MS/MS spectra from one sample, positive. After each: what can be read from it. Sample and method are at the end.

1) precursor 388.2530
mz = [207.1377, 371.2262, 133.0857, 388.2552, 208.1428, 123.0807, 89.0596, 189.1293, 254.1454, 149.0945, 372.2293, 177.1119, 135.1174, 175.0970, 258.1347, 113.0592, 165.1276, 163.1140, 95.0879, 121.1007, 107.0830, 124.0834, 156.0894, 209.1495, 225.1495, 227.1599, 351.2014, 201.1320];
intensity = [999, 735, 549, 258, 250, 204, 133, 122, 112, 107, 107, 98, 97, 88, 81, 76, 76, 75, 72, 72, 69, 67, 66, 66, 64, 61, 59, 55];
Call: Likely Octaethylene glycol, OCCOCCOCCOCCOCCOCCOCCOCCO (C16H34O9, [M+NH4]+). Likely class: Organooxygen compounds. Estimated probability 0.80. Retention time: 183 s.
Assigned peaks: 388.2552 precursor; 371.2262 C16H35O9+; 225.1495 C13H21O3+; 207.1377 C13H19O2+; 177.1119 C8H17O4+ from *CCOCCOCCOCCO; 175.0970 C8H15O4+; 165.1276 C11H17O+; 135.1174 C10H15+; 133.0857 C6H13O3+ from *CCOCCOCCO; 123.0807 C8H11O+; 121.1007 C9H13+; 113.0592 C6H9O2+; 89.0596 C4H9O2+ from *CCOCCO
Candidates for C16H34O9 [M+NH4]+, with the chance of each: Octaethylene glycol, OCCOCCOCCOCCOCCOCCOCCOCCO 0.80; none of these 0.20

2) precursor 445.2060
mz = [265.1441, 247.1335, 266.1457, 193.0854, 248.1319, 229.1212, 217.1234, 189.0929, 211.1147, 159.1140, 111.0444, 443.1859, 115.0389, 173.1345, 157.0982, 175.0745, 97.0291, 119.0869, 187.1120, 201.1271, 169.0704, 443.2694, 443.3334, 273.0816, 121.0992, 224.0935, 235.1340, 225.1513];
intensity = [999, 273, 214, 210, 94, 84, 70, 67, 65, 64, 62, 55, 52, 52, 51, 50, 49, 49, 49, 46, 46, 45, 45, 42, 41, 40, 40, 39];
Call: Tentatively dihydrophaseic acid 4-O-glucoside, CC(C=CC1(O)C2(C)COC1(C)CC(OC1OC(CO)C(O)C(O)C1O)C2)=CC(=O)O or a related isomer (C21H32O10, [M+H]+). Likely class: Prenol lipids. Estimated probability 0.67. Retention time: 185 s.
Assigned peaks: 273.0816 C8H17O10+; 265.1441 C15H21O4+; 247.1335 C15H19O3+; 235.1340 C14H19O3+; 229.1212 C15H17O2+; 217.1234 C14H17O2+; 201.1271 C14H17O+; 193.0854 C11H13O3+; 187.1120 C13H15O+; 175.0745 C11H11O2+; 169.0704 C5H13O6+; 115.0389 C5H7O3+; 111.0444 C6H7O2+; 97.0291 C5H5O2+
Candidates for C21H32O10 [M+H]+, with the chance of each: dihydrophaseic acid 4-O-glucoside, CC(C=CC1(O)C2(C)COC1(C)CC(OC1OC(CO)C(O)C(O)C1O)C2)=CC(=O)O 0.67; CC1C2(OC3OC(CO)C(O)C(O)C3O)CC34CC(=O)OC3(CC(O)C4C)C1(C)CO2 0.09; none of these 0.24

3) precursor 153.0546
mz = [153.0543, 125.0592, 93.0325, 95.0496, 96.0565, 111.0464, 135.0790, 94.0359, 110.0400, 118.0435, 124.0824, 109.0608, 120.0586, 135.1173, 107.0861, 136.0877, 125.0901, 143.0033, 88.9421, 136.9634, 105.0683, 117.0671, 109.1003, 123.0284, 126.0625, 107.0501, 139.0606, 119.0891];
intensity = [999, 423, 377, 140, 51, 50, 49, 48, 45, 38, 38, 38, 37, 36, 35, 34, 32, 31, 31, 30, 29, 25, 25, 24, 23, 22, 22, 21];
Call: Likely formula C8H8O3 ([M+H]+, ion C8H9O3+). Estimated probability 0.78. Retention time: 186 s.
Assigned peaks: 153.0543 precursor; 125.0592 C7H9O2+; 107.0501 C7H7O+; 95.0496 C6H7O+; 93.0325 C6H5O+

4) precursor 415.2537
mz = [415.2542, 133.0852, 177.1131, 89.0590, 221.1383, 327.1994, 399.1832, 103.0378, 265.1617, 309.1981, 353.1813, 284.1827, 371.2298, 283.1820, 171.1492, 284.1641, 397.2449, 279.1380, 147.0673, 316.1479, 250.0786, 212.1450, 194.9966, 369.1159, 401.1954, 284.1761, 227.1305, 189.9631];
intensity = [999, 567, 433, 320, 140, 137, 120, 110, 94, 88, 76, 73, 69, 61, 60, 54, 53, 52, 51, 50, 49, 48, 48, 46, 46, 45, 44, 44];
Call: Likely Nonaethylene glycol, OCCOCCOCCOCCOCCOCCOCCOCCOCCO (C18H38O10, [M+H]+). Estimated probability 0.80. Retention time: 188 s.
Assigned peaks: 415.2542 precursor; 397.2449 C18H37O9+; 371.2298 C16H35O9+; 353.1813 C15H29O9+; 327.1994 C14H31O8+ from *OCCOCCOCCOCCOCCOCCOCCO; 221.1383 C10H21O5+ from *CCOCCOCCOCCOCCO; 177.1131 C8H17O4+ from *CCOCCOCCOCCO; 133.0852 C6H13O3+ from *CCOCCOCCO; 89.0590 C4H9O2+ from *CCOCCO
Candidates for C18H38O10 [M+H]+, with the chance of each: Nonaethylene glycol, OCCOCCOCCOCCOCCOCCOCCOCCOCCO 0.80; OCCOCCOCCOCC(COCCO)COCCOCCOCCO 0.07; OCCOCCOCCOCCOCCOCC(O)CCC(CO)(CO)CO 0.05; none of these 0.08

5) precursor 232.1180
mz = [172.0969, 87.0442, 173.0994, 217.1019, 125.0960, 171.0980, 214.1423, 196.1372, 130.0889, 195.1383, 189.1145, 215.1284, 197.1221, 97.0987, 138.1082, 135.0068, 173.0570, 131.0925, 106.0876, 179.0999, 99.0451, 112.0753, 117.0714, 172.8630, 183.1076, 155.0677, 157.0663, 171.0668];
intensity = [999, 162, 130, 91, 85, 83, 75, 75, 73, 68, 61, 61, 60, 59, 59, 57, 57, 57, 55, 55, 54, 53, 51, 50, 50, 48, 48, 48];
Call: Likely formula C10H17NO5 ([M+H]+, ion C10H18NO5+). Estimated probability 0.81. Retention time: 190 s.
Assigned peaks: 172.0969 C8H14NO3+; 125.0960 C8H13O+; 112.0753 C6H10NO+; 99.0451 C5H7O2+; 87.0442 C4H7O2+

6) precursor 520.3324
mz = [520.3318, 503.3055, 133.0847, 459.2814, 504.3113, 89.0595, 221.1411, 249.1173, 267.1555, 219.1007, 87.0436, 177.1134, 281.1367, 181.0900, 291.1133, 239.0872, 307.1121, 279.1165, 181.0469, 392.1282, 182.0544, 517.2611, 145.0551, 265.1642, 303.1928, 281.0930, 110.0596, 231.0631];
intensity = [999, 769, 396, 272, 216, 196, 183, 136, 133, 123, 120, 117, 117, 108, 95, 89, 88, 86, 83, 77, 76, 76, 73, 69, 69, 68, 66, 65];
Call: Ion formula probably C22H50NO12+. Estimated probability 0.87. Retention time: 194 s.
Assigned peaks: 520.3318 precursor; 503.3055 C22H47O12+; 459.2814 C20H43O11+; 281.1367 C15H21O5+; 265.1642 C12H25O6+; 221.1411 C13H19NO2+•; 219.1007 C13H15O3+; 177.1134 C8H17O4+; 89.0595 C4H9O2+; 87.0436 C4H7O2+

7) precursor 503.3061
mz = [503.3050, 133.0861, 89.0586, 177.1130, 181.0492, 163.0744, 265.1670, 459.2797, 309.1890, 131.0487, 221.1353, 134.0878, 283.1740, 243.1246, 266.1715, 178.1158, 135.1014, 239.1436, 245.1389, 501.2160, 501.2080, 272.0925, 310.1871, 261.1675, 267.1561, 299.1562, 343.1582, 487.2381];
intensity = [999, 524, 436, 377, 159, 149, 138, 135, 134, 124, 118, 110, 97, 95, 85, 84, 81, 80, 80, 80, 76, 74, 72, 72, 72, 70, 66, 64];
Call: Likely undecaethylene glycol, OCCOCCOCCOCCOCCOCCOCCOCCOCCOCCOCCO (C22H46O12, [M+H]+). Estimated probability 0.75. Retention time: 196 s.
Assigned peaks: 503.3050 precursor; 459.2797 C20H43O11+; 343.1582 C13H27O10+; 309.1890 C14H29O7+ from *CCOCCOCCOCCOCCOCCOCCO; 283.1740 C12H27O7+ from *OCCOCCOCCOCCOCCOCCO; 245.1389 C12H21O5+; 239.1436 C17H19O+; 181.0492 C9H9O4+; 177.1130 C8H17O4+ from *CCOCCOCCOCCO; 163.0744 C10H11O2+; 135.1014 C6H15O3+ from *CCOCCOCCO; 133.0861 C6H13O3+ from *CCOCCOCCO; 131.0487 C9H7O+; 89.0586 C4H9O2+ from *CCOCCO
Candidates for C22H46O12 [M+H]+, with the chance of each: undecaethylene glycol, OCCOCCOCCOCCOCCOCCOCCOCCOCCOCCOCCO 0.75; none of these 0.25

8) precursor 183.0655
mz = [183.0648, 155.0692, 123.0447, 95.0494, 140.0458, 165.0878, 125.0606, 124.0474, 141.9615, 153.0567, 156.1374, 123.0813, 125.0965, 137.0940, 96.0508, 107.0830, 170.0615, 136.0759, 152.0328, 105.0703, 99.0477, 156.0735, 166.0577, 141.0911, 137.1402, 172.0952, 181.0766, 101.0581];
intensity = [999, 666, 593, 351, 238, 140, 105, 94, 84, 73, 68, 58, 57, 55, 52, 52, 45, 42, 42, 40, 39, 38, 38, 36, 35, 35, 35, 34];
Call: [M+H]+ of C9H10O4; best candidate, uncertain: Syringaldehyde, COc1cc(C=O)cc(OC)c1O. Likely class: Phenols. Estimated probability 0.67. Retention time: 197 s.
Assigned peaks: 183.0648 precursor; 155.0692 C8H11O3+; 140.0458 C7H8O3+•; 125.0606 C7H9O2+; 123.0447 C7H7O2+; 105.0703 C8H9+; 95.0494 C6H7O+
Candidates for C9H10O4 [M+H]+, with the chance of each: Syringaldehyde, COc1cc(C=O)cc(OC)c1O 0.67; none of these 0.33

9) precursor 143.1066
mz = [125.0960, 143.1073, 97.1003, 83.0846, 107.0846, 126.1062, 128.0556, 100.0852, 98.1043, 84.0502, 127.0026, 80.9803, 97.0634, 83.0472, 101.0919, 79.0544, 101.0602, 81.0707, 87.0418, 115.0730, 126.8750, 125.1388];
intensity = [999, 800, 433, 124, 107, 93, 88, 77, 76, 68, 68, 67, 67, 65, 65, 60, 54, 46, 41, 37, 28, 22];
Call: Likely formula C8H14O2 ([M+H]+, ion C8H15O2+). This scan alone may not settle the call. Estimated probability 0.92. Retention time: 199 s.
Assigned peaks: 143.1073 precursor; 125.0960 C8H13O+; 107.0846 C8H11+; 101.0602 C5H9O2+; 97.1003 C7H13+; 83.0846 C6H11+; 81.0707 C6H9+; 79.0544 C6H7+
Candidates for C8H14O2 [M+H]+, with the chance of each: gamma-Octanolactone, CCCCC1CCC(=O)O1 0.09; 3,6-Octanedione, CCC(=O)CCC(=O)CC 0.04; 6-methylheptane-2,5-dione, CC(=O)CCC(=O)C(C)C 0.03; 3-methylheptane-2,6-dione, CC(=O)CCC(C)C(C)=O 0.03; 2,5-Octanedione, CCCC(=O)CCC(C)=O 0.03; none of these 0.78

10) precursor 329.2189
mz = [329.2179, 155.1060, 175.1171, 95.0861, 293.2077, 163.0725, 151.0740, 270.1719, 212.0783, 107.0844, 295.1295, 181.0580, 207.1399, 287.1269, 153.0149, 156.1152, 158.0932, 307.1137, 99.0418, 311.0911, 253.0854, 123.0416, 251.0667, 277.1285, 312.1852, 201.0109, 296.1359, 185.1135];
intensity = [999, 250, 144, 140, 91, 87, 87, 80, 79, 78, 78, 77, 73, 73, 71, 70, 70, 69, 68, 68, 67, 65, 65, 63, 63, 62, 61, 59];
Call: Fragments with one fitting formula: 95.0861 C7H11+. Retention time: 201 s.

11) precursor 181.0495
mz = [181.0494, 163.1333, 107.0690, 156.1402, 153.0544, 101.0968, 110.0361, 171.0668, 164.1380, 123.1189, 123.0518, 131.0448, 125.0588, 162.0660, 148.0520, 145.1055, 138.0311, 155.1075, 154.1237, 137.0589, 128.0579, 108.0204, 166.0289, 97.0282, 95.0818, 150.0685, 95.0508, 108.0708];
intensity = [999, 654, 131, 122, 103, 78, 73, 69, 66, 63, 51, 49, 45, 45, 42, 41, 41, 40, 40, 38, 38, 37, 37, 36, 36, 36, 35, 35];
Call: Ion formula probably C9H9O4+. Retention time: 205 s.

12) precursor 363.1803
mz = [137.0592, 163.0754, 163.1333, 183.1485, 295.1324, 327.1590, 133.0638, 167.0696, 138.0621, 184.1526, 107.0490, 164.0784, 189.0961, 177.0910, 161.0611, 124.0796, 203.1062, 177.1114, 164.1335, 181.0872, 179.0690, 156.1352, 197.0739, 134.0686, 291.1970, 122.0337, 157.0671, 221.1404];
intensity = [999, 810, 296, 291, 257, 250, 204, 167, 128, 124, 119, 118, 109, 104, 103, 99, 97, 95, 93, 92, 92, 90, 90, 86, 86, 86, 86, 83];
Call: Likely Secoisolariciresinol, COc1cc(CC(CO)C(CO)Cc2ccc(O)c(OC)c2)ccc1O (C20H26O6, [M+H]+). Estimated probability 0.77. Retention time: 211 s.
Assigned peaks: 327.1590 C20H23O4+; 295.1324 C19H19O3+; 291.1970 C18H27O3+; 203.1062 C13H15O2+; 179.0690 C10H11O3+; 177.1114 C8H17O4+; 177.0910 C11H13O2+; 167.0696 C9H11O3+; 163.1333 C8H19O3+; 163.0754 C10H11O2+; 137.0592 C8H9O2+ from *Cc1ccc(O)c(OC)c1; 133.0638 C9H9O+; 107.0490 C7H7O+ hydroxybenzyl
Candidates for C20H26O6 [M+H]+, with the chance of each: Secoisolariciresinol, COc1cc(CC(CO)C(CO)Cc2ccc(O)c(OC)c2)ccc1O 0.77; COc1cc(CCC(O)CC(O)CCc2ccc(O)c(O)c2)ccc1O 0.05; Tetrahydrodehydrodiconiferyl alcohol, COc1cc(CC(CO)c2cc(CCCO)cc(OC)c2O)ccc1O 0.05; none of these 0.13

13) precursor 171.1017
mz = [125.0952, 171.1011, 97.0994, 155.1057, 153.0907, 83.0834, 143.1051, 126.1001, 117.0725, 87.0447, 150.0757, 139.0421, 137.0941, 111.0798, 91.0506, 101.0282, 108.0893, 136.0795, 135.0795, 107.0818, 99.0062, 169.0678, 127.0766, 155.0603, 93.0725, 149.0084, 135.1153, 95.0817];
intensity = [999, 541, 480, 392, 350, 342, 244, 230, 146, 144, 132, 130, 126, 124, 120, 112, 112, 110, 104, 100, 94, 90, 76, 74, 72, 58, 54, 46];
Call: Composition C9H15O3+; not identified further. Retention time: 214 s.

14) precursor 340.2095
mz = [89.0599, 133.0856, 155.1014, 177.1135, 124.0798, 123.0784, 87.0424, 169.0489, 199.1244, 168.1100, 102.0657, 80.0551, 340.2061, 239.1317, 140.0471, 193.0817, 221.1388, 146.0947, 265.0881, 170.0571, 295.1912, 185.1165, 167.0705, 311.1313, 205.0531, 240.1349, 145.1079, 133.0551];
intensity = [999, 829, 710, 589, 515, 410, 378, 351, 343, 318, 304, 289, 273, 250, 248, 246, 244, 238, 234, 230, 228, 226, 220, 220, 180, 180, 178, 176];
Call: Fragments with one fitting formula: 145.1079 C5H13N4O+, 102.0657 C3H8N3O+, 89.0599 C4H9O2+. Retention time: 215 s.

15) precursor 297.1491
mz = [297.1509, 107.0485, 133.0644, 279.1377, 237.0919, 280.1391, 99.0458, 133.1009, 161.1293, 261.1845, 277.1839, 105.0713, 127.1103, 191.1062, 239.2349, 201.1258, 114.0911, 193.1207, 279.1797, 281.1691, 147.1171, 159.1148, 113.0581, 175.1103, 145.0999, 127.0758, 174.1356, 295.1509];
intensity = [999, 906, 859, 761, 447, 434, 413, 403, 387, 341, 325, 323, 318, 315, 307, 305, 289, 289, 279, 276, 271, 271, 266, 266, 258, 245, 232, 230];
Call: Likely formula C19H20O3 ([M+H]+, ion C19H21O3+). Retention time: 222 s.

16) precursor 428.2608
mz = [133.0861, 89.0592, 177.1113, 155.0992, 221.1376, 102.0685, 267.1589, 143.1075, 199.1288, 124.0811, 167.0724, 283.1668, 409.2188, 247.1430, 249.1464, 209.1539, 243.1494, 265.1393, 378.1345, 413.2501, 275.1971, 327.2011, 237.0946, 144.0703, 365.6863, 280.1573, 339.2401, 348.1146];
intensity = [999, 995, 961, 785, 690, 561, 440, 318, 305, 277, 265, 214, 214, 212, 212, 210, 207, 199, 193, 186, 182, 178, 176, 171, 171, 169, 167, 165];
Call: Fragments with one fitting formula: 143.1075 C8H15O2+, 89.0592 C4H9O2+. Retention time: 223 s.

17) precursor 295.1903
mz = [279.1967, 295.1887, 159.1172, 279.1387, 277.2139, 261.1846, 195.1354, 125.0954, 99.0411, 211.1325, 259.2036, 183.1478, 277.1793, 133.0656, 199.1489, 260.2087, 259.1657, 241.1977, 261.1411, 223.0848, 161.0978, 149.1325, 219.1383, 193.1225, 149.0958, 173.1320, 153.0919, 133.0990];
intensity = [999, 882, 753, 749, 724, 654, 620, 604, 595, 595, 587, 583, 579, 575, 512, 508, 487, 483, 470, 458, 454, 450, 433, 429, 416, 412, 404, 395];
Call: Composition C17H27O4+; not identified further. Retention time: 224 s.

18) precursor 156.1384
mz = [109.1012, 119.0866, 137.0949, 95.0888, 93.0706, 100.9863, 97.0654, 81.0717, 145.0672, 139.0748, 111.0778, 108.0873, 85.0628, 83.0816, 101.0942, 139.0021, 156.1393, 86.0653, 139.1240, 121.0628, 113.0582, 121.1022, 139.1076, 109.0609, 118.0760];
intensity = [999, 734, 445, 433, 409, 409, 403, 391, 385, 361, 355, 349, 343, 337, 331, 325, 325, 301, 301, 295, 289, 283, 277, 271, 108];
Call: Composition C9H18NO+; not identified further. Some main peaks are unassigned, so the spectrum may be mixed. Retention time: 227 s.

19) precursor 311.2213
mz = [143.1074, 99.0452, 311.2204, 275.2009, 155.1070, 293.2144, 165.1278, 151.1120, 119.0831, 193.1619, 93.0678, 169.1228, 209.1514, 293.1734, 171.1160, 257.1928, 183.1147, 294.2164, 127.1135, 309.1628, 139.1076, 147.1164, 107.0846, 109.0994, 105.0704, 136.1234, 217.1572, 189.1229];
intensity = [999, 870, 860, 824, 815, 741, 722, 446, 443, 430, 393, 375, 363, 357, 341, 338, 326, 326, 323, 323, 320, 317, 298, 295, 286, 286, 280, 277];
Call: Likely formula C18H30O4 ([M+H]+, ion C18H31O4+). Retention time: 228 s.

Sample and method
Organism: Homo sapiens
Mass spectrometer: maXis
Material: house wall surface swab
Study: Amazon urbanization skin and environmental samples
Accession: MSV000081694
